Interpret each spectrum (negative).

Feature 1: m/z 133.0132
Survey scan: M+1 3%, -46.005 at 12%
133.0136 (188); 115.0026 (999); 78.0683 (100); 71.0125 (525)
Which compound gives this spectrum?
Composition C4H5O5-; not identified further. A better scan would help confirm this. (p = 0.96). It comes off at 14.5 min. Collision energy 30.
Annotated peaks: 133.0136 precursor; 115.0026 C4H3O4- (loss of H2O); 71.0125 C3H3O2- (loss of CH2O3)

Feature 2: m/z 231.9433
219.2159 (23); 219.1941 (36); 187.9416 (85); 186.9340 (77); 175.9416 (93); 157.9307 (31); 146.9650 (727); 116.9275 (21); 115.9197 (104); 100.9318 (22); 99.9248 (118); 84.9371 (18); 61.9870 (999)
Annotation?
Reads as inorganic or metal-containing ion. (p = 0.80). It comes off at 14.5 min. Collision energy 30.

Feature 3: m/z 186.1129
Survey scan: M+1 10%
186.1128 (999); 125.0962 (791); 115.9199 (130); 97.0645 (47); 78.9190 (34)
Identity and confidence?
Tentatively 9-amino-9-oxononanoic acid, NC(=O)CCCCCCCC(=O)O (C9H17NO3, [M-H]-). Class: Fatty Acyls. (p = 0.50). It comes off at 14.5 min. Collision energy 30.
Possible structures for C9H17NO3 [M-H]- (probability): 9-amino-9-oxononanoic acid, NC(=O)CCCCCCCC(=O)O 0.50; 8-amino-2-methyl-8-oxooctanoic acid, CC(CCCCCC(N)=O)C(=O)O 0.04; something else 0.46
Annotated peaks: 186.1128 precursor; 125.0962 C8H13O- (loss of CH3NO2); 97.0645 C6H9O- (loss of C3H7NO2)

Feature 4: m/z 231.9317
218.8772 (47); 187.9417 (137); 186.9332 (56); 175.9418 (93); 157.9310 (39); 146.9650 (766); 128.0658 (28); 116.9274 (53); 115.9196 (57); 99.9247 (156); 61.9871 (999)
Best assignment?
Reads as inorganic or metal-containing ion. (p = 0.80) The spectrum may be mixed. It comes off at 14.6 min. Collision energy 30.

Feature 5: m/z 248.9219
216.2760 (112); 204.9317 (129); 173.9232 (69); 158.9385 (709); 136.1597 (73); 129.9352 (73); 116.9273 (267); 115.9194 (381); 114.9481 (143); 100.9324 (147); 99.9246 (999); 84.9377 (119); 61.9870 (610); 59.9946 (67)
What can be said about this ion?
Reads as inorganic or metal-containing ion. (p = 0.80). It comes off at 14.6 min. Collision energy 30.

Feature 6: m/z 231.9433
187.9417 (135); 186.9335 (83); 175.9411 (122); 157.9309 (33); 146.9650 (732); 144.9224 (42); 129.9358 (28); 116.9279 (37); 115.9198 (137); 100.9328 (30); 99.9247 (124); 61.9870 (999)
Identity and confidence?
Reads as inorganic or metal-containing ion. (p = 0.80). It comes off at 14.6 min. Collision energy 30.

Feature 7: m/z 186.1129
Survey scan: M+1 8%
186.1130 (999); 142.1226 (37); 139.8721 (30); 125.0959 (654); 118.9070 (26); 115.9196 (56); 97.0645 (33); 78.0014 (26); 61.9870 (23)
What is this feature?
Tentatively 9-amino-9-oxononanoic acid, NC(=O)CCCCCCCC(=O)O (C9H17NO3, [M-H]-). Class: Fatty Acyls. (p = 0.50). It comes off at 14.6 min. Collision energy 30.
Possible structures for C9H17NO3 [M-H]- (probability): 9-amino-9-oxononanoic acid, NC(=O)CCCCCCCC(=O)O 0.50; 8-amino-2-methyl-8-oxooctanoic acid, CC(CCCCCC(N)=O)C(=O)O 0.04; something else 0.46
Annotated peaks: 186.1130 precursor; 142.1226 C8H16NO- (loss of CO2); 125.0959 C8H13O- (loss of CH3NO2); 97.0645 C6H9O- (loss of C3H7NO2)

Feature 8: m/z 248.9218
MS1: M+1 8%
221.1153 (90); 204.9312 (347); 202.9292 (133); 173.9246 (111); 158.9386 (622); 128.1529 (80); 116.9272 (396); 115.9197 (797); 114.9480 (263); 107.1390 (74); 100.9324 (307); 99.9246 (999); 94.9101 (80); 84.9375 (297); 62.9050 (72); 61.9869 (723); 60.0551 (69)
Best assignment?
Reads as inorganic or metal-containing ion. (p = 0.80). It comes off at 14.6 min. Collision energy 30.

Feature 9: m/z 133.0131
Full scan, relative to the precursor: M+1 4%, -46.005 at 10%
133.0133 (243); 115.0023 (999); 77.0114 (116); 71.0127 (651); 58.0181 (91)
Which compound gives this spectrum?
Composition C4H5O5-; not identified further. A better scan would help confirm this. (p = 0.94). It comes off at 14.6 min. Collision energy 30.
Annotated peaks: 133.0133 precursor; 115.0023 C4H3O4- (loss of H2O); 71.0127 C3H3O2- (loss of CH2O3)

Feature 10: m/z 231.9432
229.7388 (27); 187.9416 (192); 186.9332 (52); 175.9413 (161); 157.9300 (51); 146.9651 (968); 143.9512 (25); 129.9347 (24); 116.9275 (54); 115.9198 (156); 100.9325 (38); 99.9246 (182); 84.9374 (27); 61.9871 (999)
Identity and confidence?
Reads as inorganic or metal-containing ion. (p = 0.80) The spectrum may be mixed. It comes off at 14.6 min. Collision energy 30.

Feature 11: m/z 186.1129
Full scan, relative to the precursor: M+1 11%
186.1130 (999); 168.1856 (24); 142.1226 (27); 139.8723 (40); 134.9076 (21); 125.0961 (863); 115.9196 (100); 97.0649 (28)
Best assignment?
Tentatively 9-amino-9-oxononanoic acid, NC(=O)CCCCCCCC(=O)O (C9H17NO3, [M-H]-). Class: Fatty Acyls. (p = 0.50). It comes off at 14.6 min. Collision energy 30.
Possible structures for C9H17NO3 [M-H]- (probability): 9-amino-9-oxononanoic acid, NC(=O)CCCCCCCC(=O)O 0.50; 8-amino-2-methyl-8-oxooctanoic acid, CC(CCCCCC(N)=O)C(=O)O 0.04; something else 0.46
Annotated peaks: 186.1130 precursor; 125.0961 C8H13O- (loss of CH3NO2)

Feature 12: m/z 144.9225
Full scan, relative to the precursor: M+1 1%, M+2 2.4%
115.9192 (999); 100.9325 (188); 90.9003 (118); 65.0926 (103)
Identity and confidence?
Reads as inorganic or metal-containing ion. A better scan would help confirm this. (p = 0.78). It comes off at 14.7 min. Collision energy 30.

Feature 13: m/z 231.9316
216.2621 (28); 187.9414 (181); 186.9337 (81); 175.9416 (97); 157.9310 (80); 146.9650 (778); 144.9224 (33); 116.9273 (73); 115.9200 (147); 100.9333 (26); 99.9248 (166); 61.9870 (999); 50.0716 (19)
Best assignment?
Reads as inorganic or metal-containing ion. (p = 0.80) The spectrum may be mixed. It comes off at 14.7 min. Collision energy 30.

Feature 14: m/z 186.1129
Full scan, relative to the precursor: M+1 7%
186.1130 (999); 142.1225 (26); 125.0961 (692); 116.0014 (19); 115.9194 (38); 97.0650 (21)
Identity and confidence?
Tentatively 9-amino-9-oxononanoic acid, NC(=O)CCCCCCCC(=O)O (C9H17NO3, [M-H]-). Class: Fatty Acyls. (p = 0.50). It comes off at 14.7 min. Collision energy 30.
Possible structures for C9H17NO3 [M-H]- (probability): 9-amino-9-oxononanoic acid, NC(=O)CCCCCCCC(=O)O 0.50; 8-amino-2-methyl-8-oxooctanoic acid, CC(CCCCCC(N)=O)C(=O)O 0.04; something else 0.46
Annotated peaks: 186.1130 precursor; 125.0961 C8H13O- (loss of CH3NO2)

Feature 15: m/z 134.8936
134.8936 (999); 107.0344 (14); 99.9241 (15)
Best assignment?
Reads as inorganic or metal-containing ion. A better scan would help confirm this. (p = 0.65). It comes off at 14.7 min. Collision energy 30.

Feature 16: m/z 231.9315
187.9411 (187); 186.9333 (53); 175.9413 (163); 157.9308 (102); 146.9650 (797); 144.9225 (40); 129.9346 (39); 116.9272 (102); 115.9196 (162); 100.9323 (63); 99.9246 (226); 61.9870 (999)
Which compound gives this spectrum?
Reads as inorganic or metal-containing ion. (p = 0.80). It comes off at 14.7 min. Collision energy 30.

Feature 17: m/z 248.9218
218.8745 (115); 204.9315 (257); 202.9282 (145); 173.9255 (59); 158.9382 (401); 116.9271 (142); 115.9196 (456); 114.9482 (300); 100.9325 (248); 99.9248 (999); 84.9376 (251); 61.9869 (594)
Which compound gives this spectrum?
Reads as inorganic or metal-containing ion. (p = 0.80). It comes off at 14.7 min. Collision energy 30.

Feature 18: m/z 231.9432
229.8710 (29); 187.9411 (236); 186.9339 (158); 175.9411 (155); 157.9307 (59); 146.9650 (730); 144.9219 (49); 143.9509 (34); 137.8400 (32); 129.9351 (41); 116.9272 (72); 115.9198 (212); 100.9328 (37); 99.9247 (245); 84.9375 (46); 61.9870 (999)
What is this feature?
Reads as inorganic or metal-containing ion. (p = 0.80) The spectrum may be mixed. It comes off at 14.8 min. Collision energy 30.

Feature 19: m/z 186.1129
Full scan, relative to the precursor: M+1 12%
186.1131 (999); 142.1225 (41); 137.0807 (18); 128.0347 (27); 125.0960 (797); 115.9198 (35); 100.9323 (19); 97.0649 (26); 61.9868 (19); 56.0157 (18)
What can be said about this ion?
Tentatively 9-amino-9-oxononanoic acid, NC(=O)CCCCCCCC(=O)O (C9H17NO3, [M-H]-). Class: Fatty Acyls. (p = 0.50). It comes off at 14.8 min. Collision energy 30.
Possible structures for C9H17NO3 [M-H]- (probability): 9-amino-9-oxononanoic acid, NC(=O)CCCCCCCC(=O)O 0.50; 8-amino-2-methyl-8-oxooctanoic acid, CC(CCCCCC(N)=O)C(=O)O 0.04; something else 0.46
Annotated peaks: 186.1131 precursor; 142.1225 C8H16NO- (loss of CO2); 125.0960 C8H13O- (loss of CH3NO2)

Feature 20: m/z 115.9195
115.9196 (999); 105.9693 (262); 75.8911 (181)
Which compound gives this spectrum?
Reads as inorganic or metal-containing ion. A better scan would help confirm this. (p = 0.75). It comes off at 14.8 min. Collision energy 30.

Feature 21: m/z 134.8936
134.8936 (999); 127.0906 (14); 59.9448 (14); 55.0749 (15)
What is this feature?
Reads as inorganic or metal-containing ion. A better scan would help confirm this. (p = 0.69). It comes off at 14.8 min. Collision energy 30.

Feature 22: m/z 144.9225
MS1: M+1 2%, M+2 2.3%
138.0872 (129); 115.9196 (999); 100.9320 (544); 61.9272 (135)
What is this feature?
Reads as inorganic or metal-containing ion. (p = 0.65). It comes off at 14.8 min. Collision energy 30.

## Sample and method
Organism: Arabidopsis thaliana
Acquired on: Thermo Q Exactive HF hybrid Orbitrap
Method: HILIC amide, negative mode
Material: plant tissue
Dataset: Arabidopsis Nit1 knockout metabolomics
